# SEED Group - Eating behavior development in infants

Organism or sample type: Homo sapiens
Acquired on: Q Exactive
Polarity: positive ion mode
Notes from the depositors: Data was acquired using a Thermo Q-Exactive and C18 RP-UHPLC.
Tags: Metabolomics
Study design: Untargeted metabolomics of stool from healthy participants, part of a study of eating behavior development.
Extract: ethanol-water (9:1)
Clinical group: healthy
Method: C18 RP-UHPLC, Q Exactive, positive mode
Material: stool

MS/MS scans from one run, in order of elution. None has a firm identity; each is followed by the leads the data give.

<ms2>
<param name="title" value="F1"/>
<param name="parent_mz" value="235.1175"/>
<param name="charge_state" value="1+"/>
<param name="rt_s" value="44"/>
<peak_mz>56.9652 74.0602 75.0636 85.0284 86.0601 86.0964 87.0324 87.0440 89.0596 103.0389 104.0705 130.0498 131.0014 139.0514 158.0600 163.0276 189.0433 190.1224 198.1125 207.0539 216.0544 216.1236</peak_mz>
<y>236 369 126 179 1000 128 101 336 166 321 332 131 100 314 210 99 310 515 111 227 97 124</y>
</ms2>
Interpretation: Losses from the precursor: C6H10O4 to 89.0596. Small ions: 104.0705 C4H10NO2+, 103.0389 C4H7O3+, 89.0596 C4H9O2+, 87.0440 C4H7O2+, 86.0964 C5H12N+, 86.0601 C4H8NO+, 85.0284 C4H5O2+, 74.0602 C3H8NO+. Commonly read as 89.0596 (polyethylene glycol unit), though other structures fit.

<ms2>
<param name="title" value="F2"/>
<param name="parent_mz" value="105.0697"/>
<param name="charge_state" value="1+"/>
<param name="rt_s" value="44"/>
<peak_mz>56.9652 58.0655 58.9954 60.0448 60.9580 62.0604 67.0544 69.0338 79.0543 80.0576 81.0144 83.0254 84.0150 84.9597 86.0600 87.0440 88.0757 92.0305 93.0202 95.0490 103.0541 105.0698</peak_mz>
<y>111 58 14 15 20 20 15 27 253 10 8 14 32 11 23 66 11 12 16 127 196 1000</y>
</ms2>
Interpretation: Ion formula C8H9+; adduct and structure open.

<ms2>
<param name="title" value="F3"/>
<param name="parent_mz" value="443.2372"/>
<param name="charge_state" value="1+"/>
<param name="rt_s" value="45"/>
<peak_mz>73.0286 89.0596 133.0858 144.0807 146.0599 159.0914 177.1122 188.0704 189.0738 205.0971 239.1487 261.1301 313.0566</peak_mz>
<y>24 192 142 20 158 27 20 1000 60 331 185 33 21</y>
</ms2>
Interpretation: Small ions: 89.0596 C4H9O2+. Commonly read as 89.0596 (polyethylene glycol unit), though other structures fit.

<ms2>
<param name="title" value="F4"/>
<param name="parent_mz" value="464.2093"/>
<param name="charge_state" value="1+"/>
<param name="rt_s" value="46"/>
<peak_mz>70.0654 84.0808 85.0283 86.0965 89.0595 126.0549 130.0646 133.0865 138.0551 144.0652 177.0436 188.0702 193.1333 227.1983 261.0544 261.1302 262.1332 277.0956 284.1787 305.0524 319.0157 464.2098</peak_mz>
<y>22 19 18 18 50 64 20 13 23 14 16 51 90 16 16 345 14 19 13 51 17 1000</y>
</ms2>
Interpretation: Losses from the precursor: C8H13NO5 to 261.1302. Small ions: 138.0551 C7H8NO2+, 130.0646 C9H8N+, 126.0549 C6H8NO2+, 89.0595 C4H9O2+, 86.0965 C5H12N+, 85.0283 C4H5O2+, 84.0808 C5H10N+, 70.0654 C4H8N+.

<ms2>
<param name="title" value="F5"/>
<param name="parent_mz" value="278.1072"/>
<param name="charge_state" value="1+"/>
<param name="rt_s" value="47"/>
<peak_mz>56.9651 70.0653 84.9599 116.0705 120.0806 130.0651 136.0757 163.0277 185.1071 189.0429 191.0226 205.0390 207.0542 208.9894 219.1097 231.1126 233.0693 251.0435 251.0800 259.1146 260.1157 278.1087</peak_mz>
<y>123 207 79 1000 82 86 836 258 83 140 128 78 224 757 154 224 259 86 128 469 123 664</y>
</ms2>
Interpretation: Small ions: 136.0757 C8H10NO+, 130.0651 C9H8N+, 120.0806 C8H10N+, 116.0705 C5H10NO2+, 70.0653 C4H8N+. Commonly read as 136.0757 (tyrosine immonium), 70.0653 (proline immonium), though other structures fit.

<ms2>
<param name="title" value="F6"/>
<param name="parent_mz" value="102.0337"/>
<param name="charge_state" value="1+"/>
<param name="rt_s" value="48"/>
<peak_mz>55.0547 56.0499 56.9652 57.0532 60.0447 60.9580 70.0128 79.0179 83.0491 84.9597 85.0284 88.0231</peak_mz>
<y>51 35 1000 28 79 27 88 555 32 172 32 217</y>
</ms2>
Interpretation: Unassigned.

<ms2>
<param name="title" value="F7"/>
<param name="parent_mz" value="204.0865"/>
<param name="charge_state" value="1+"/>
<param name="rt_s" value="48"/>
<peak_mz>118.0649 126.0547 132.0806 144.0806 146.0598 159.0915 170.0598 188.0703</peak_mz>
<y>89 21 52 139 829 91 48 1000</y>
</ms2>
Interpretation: Ion formula C8H14NO5+; adduct and structure open. A better scan would help confirm this. Much of the strong signal is not assigned to this ion.

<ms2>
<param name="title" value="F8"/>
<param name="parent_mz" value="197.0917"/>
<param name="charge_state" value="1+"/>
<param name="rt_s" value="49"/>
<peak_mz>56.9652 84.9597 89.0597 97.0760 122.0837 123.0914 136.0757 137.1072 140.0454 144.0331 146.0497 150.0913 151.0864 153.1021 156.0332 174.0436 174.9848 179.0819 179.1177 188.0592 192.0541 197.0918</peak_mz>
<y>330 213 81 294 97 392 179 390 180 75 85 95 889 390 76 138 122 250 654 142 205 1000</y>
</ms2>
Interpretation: Likely formula C9H12N2O3 ([M+H]+, ion C9H13N2O3+).
Structure candidates for C9H12N2O3 [M+H]+, most likely first: 6-(2-methylpropyl)-2-oxo-1H-pyrimidine-4-carboxylic acid, CC(C)Cc1cc(C(=O)O)nc(=O)[nH]1: 0.08; COc1ncc(C)nc1C(C)C(=O)O (in silico): 0.04; none of these: 0.88
Assigned peaks: 197.0918 = C9H13N2O3+ (precursor); 179.0819 = C9H11N2O2+ loss of H2O; 153.1021 = C8H13N2O+ loss of CO2; 151.0864 = C8H11N2O+ loss of CH2O2; 136.0757 = C8H10NO+ loss of CH3NO2; 123.0914 = C7H11N2+ loss of C2H2O3; 122.0837 = C7H10N2+•; 97.0760 = C5H9N2+; 89.0597 = C4H9O2+

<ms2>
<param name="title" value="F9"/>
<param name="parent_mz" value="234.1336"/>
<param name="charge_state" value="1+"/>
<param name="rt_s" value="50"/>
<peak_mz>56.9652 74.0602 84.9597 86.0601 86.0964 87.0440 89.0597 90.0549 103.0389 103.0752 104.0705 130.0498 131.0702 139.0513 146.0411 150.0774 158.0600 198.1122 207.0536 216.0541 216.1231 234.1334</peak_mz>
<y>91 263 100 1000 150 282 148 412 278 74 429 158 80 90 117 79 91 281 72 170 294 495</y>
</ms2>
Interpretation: [M+H]+ of C10H19NO5, probably Hopantenic acid, CC(C)(CO)C(O)C(=O)NCCCC(=O)O.
Structure candidates for C10H19NO5 [M+H]+, most likely first: Hopantenic acid, CC(C)(CO)C(O)C(=O)NCCCC(=O)O: 0.78; none of these: 0.22
Assigned peaks: 234.1334 = C10H20NO5+ (precursor); 216.1231 = C10H18NO4+ loss of H2O; 198.1122 = C10H16NO3+ loss of 2 H2O; 131.0702 = C6H11O3+ from *C(=O)C(O)C(C)(C)CO; 130.0498 = C5H8NO3+ from *C(=O)NCCCC(=O)O; 104.0705 = C4H10NO2+ from *NCCCC(=O)O; 103.0752 = C5H11O2+ from *C(O)C(C)(C)CO; 103.0389 = C4H7O3+; 90.0549 = C3H8NO2+; 89.0597 = C4H9O2+ from *CCCC(=O)O; 87.0440 = C4H7O2+ from *CCCC(=O)O; 86.0964 = C5H12N+; 86.0601 = C4H8NO+; 74.0602 = C3H8NO+

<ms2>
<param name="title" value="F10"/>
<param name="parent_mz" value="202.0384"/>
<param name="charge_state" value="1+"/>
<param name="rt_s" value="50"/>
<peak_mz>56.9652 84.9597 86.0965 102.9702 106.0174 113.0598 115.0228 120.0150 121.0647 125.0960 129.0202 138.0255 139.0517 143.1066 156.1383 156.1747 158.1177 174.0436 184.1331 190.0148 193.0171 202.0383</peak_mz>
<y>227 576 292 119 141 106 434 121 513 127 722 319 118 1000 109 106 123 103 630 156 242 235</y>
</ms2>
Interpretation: Losses from the precursor: CO to 174.0436. Small ions: 113.0598 C6H9O2+.

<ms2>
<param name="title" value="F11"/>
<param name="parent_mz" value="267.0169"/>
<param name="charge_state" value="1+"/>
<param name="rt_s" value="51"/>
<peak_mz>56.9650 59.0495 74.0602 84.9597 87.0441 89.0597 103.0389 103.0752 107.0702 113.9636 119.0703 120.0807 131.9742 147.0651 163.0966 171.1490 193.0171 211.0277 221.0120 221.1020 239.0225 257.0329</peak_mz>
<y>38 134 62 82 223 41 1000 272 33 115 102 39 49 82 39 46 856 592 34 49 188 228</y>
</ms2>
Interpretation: Reads as metal adduct ion. A better scan would help confirm this.

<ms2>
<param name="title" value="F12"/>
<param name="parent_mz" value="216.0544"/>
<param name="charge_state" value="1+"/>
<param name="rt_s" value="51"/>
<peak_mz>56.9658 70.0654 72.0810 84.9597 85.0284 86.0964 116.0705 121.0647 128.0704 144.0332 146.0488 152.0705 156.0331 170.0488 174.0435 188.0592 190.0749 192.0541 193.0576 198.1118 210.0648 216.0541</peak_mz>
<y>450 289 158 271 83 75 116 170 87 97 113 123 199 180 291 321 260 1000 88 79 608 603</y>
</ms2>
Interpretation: Reads as calcium adduct ion (CaC7H14NO4+).

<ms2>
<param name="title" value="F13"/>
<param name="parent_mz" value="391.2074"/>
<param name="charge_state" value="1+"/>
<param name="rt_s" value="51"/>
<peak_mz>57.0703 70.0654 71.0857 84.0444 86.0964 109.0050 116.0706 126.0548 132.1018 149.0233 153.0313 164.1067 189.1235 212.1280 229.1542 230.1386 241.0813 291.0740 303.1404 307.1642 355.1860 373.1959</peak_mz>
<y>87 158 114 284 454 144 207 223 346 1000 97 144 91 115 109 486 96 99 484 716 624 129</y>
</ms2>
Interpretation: Likely formula C17H30N2O8 ([M+H]+, ion C17H31N2O8+). A better scan would help confirm this.
Structure candidates for C17H30N2O8 [M+H]+, most likely first: CC(C)CC(NCC(=O)C(O)C(O)C(O)CO)C(=O)N1CCCC1C(=O)O (in silico): 0.12; none of these: 0.88
Assigned peaks: 373.1959 = C17H29N2O7+ loss of H2O; 355.1860 = C17H27N2O6+ loss of 2 H2O; 307.1642 = C16H23N2O4+ loss of CH8O4; 230.1386 = C11H20NO4+; 229.1542 = C11H21N2O3+; 212.1280 = C11H18NO3+; 189.1235 = C8H17N2O3+; 164.1067 = C10H14NO+; 149.0233 = C8H5O3+; 132.1018 = C6H14NO2+; 126.0548 = C6H8NO2+; 116.0706 = C5H10NO2+; 86.0964 = C5H12N+; 84.0444 = C4H6NO+; 71.0857 = C5H11+; 70.0654 = C4H8N+; 57.0703 = C4H9+

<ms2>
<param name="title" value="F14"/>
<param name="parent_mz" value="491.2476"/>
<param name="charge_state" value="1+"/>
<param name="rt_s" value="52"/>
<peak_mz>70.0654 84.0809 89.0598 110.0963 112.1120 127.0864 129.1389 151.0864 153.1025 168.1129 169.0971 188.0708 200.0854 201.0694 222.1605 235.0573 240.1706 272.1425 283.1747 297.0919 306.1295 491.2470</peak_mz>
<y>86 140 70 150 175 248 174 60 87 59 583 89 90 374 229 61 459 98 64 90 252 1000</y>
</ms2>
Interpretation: Small ions: 169.0971 C8H13N2O2+, 168.1129 C8H14N3O+, 153.1025 C8H13N2O+, 151.0864 C8H11N2O+, 129.1389 C7H17N2+, 127.0864 C6H11N2O+, 112.1120 C7H14N+, 110.0963 C7H12N+, 89.0598 C4H9O2+, 84.0809 C5H10N+, 70.0654 C4H8N+. Commonly read as 84.0809 (lysine or pipecolate immonium), though other structures fit.

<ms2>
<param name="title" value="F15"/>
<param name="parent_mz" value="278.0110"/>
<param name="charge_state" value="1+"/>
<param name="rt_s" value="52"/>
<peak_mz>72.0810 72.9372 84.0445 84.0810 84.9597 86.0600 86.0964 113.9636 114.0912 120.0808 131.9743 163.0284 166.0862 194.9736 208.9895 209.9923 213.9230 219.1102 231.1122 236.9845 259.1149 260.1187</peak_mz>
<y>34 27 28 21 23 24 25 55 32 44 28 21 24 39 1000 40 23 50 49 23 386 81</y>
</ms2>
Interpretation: Reads as iron adduct ion (FeC8H15N2O3Cl+).

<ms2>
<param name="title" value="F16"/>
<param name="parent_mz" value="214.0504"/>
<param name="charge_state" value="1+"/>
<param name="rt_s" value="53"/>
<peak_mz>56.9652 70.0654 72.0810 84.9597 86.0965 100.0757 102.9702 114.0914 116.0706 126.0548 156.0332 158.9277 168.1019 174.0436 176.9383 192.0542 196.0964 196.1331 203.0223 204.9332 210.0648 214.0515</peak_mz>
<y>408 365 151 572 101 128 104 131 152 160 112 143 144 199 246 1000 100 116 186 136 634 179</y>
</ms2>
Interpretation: Ion formula C7H13NNaO3S+; adduct and structure open. Another ion of the same compound would help confirm this. Much of the strong signal is not assigned to this ion.

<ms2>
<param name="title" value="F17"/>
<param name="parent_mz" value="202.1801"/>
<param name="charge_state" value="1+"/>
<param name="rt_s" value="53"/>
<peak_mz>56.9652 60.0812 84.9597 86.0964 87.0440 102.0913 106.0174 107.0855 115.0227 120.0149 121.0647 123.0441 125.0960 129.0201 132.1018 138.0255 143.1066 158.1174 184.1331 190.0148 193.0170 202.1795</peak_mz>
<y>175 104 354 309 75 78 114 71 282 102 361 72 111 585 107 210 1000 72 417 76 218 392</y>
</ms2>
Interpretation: Ion formula C11H24NO2+; adduct and structure open. Much of the strong signal is not assigned to this ion.

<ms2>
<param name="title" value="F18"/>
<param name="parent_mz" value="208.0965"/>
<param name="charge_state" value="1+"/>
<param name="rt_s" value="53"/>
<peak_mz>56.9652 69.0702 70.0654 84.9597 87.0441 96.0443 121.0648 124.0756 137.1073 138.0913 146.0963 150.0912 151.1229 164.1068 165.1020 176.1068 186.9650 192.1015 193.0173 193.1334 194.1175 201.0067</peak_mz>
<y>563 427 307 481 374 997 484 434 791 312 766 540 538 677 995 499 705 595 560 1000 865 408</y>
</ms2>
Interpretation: Likely formula C11H13NO3 ([M+H]+, ion C11H14NO3+).

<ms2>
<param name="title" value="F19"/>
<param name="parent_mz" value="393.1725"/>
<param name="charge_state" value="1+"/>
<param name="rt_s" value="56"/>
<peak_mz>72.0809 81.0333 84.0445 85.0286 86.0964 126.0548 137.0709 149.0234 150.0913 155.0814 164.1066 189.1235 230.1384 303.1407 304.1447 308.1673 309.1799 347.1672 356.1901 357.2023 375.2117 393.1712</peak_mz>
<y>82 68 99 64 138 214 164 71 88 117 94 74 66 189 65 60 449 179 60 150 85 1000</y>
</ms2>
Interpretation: Losses from the precursor: CH2O2 to 347.1672. Small ions: 155.0814 C7H11N2O2+, 150.0913 C9H12NO+, 137.0709 C7H9N2O+, 126.0548 C6H8NO2+, 86.0964 C5H12N+, 85.0286 C4H5O2+, 84.0445 C4H6NO+, 81.0333 C5H5O+, 72.0809 C4H10N+. Commonly read as 86.0964 (leucine or isoleucine immonium), 84.0445 (glutamate or glutamine fragment), though other structures fit.

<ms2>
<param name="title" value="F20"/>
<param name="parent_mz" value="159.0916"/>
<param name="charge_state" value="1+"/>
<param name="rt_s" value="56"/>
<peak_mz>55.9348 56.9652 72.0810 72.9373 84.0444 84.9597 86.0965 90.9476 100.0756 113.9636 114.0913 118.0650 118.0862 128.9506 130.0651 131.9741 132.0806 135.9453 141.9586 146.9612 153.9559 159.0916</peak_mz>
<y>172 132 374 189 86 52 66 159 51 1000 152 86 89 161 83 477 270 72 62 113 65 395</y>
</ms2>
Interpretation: Tentative composition C10H11N2+. Much of the strong signal is not assigned to this ion.

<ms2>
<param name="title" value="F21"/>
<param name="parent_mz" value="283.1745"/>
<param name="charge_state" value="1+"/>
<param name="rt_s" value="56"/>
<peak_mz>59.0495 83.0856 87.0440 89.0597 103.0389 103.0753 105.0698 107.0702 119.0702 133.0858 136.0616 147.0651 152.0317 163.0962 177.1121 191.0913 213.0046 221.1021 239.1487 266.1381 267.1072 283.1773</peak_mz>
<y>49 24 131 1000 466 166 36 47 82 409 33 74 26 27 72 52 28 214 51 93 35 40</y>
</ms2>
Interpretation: [M+H]+ of C12H26O7, probably Hexaethylene glycol, OCCOCCOCCOCCOCCOCCO. Class: Organooxygen compounds.
Structure candidates for C12H26O7 [M+H]+, most likely first: Hexaethylene glycol, OCCOCCOCCOCCOCCOCCO: 0.72; none of these: 0.28
Assigned peaks: 283.1773 = C12H27O7+ (precursor); 239.1487 = C10H23O6+ loss of C2H4O; 221.1021 = C9H17O6+ loss of C3H10O; 177.1121 = C8H17O4+ from *CCOCCOCCOCCO; 147.0651 = C6H11O4+; 119.0702 = C5H11O3+ from *COCCOCCO; 107.0702 = C4H11O3+ from *OCCOCCO; 103.0753 = C5H11O2+; 103.0389 = C4H7O3+; 89.0597 = C4H9O2+ from *CCOCCO; 87.0440 = C4H7O2+; 59.0495 = C3H7O+

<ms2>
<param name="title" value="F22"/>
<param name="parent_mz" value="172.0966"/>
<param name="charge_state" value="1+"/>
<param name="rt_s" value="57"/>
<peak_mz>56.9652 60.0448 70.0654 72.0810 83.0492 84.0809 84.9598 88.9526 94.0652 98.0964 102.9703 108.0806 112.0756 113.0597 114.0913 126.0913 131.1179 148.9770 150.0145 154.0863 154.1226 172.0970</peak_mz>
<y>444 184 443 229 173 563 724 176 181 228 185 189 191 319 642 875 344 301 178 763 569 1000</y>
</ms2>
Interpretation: Likely formula C8H13NO3 ([M+H]+, ion C8H14NO3+).
Assigned peaks: 172.0970 = C8H14NO3+ (precursor); 154.0863 = C8H12NO2+ loss of H2O; 126.0913 = C7H12NO+ loss of CH2O2; 114.0913 = C6H12NO+ loss of C2H2O2; 113.0597 = C6H9O2+ loss of C2H5NO; 112.0756 = C6H10NO+ loss of C2H4O2; 108.0806 = C7H10N+ loss of CH2O2 + H2O; 98.0964 = C6H12N+ loss of C2H2O3; 94.0652 = C6H8N+ loss of C2H6O3; 84.0809 = C5H10N+ loss of C3H4O3; 83.0492 = C5H7O+ loss of C3H7NO2; 72.0810 = C4H10N+; 70.0654 = C4H8N+; 60.0448 = C2H6NO+
